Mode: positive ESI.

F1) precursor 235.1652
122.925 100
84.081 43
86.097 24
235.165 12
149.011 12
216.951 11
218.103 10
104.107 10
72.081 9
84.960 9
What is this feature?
Tentative composition C10H23N2O4+. Much of the strong signal is not assigned to this ion. Eluted at 13 s.

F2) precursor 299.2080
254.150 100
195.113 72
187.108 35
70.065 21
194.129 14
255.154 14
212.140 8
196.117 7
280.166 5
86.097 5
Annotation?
Tentative composition C14H27N4O3+. Confidence 0.70. Eluted at 45 s.
Assigned peaks: 70.065: C4H8N+ | 86.097: C5H12N+ | 187.108: C8H15N2O3+ (loss of C6H12N2) | 194.129: C10H16N3O+ (loss of C4H11NO2) | 195.113: C10H15N2O2+ (loss of C4H12N2O) | 212.140: C10H18N3O2+ (loss of C4H9NO) | 254.150: C12H20N3O3+ (loss of C2H7N)

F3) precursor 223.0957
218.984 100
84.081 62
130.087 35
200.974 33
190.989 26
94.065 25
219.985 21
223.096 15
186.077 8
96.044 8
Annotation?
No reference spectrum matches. No formula scored well. Low-mass fragments fit 130.087 C6H12NO2+, 94.065 C6H8N+, 84.081 C5H10N+. Possible markers: 84.081 (lysine or pipecolate immonium). Eluted at 14 s.

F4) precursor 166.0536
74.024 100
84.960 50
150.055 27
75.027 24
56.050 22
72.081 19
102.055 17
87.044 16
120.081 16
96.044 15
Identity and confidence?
[M+H]+ of C5H11NO3S; a weak lead is Methionine sulfoxide, C[S+]([O-])CCC(N)C(=O)O or something close to it. Confidence 0.68. Eluted at 18 s.
Candidates for C5H11NO3S [M+H]+, with the chance of each: Methionine sulfoxide, C[S+]([O-])CCC(N)C(=O)O 0.30 | other 0.70
Assigned peaks: 56.050: C3H6N+ (loss of C2H6O3S) | 72.081: C4H10N+ (loss of CH2O3S) | 74.024: C2H4NO2+ (loss of C3H8OS) | 87.044: C4H7O2+ (loss of CH5NOS) | 96.044: C5H6NO+ (loss of H6O2S) | 102.055: C4H8NO2+ (loss of CH4OS)

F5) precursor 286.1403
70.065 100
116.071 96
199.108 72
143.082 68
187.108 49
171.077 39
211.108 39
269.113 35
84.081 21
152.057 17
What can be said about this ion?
Tentative composition C12H20N3O5+. This spectrum alone may not be enough to confirm it. Confidence 0.57. Eluted at 21 s.
Candidates for C12H19N3O5 [M+H]+, with the chance of each: O=C(NCC(=O)N1CCCC1C(=O)O)C1CC(O)CN1 (in silico) 0.12 | other 0.88
Assigned peaks: 70.065: C4H8N+ | 84.081: C5H10N+ | 116.071: C5H10NO2+ (loss of C7H10N2O3) | 143.082: C6H11N2O2+ (loss of C6H9NO3) | 171.077: C7H11N2O3+ (loss of C5H9NO2) | 187.108: C8H15N2O3+ (loss of C4H5NO2) | 199.108: C9H15N2O3+ (loss of C3H5NO2) | 211.108: C10H15N2O3+ (loss of C2H5NO2) | 269.113: C12H17N2O5+ (loss of NH3)

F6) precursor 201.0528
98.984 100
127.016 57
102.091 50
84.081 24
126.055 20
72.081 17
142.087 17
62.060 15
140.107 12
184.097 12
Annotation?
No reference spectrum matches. No formula scored well. Low-mass fragments fit 126.055 C6H8NO2+, 84.081 C5H10N+, 72.081 C4H10N+, 62.060 C2H8NO+. Possible markers: 84.081 (lysine or pipecolate immonium). Eluted at 20 s.

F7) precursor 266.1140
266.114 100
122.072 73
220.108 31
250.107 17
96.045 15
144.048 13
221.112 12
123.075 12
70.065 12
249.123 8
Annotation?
Tentative composition C12H16N3O4+. Confidence 0.52. Eluted at 45 s.
Assigned peaks: 70.065: C4H8N+ (loss of C8H8N2O4) | 96.045: C5H6NO+ (loss of C7H10N2O3) | 122.072: C6H8N3+ (loss of C6H8O4) | 220.108: C11H14N3O2+ (loss of CH2O2) | 266.114: C12H16N3O4+ precursor

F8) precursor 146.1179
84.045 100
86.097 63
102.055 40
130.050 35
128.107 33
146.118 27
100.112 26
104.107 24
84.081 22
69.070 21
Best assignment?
Tentative composition C7H16NO2+. A better scan would help confirm this. Confidence 0.86. Eluted at 35 s.
Assigned peaks: 69.070: C5H9+ (loss of C2H7NO2) | 84.045: C4H6NO+ (loss of C3H10O) | 84.081: C5H10N+ (loss of C2H6O2) | 86.097: C5H12N+ (loss of C2H4O2) | 100.112: C6H14N+ (loss of CH2O2) | 102.055: C4H8NO2+ (loss of C3H8) | 104.107: C5H14NO+ (loss of C2H2O) | 128.107: C7H14NO+ (loss of H2O) | 146.118: C7H16NO2+ precursor
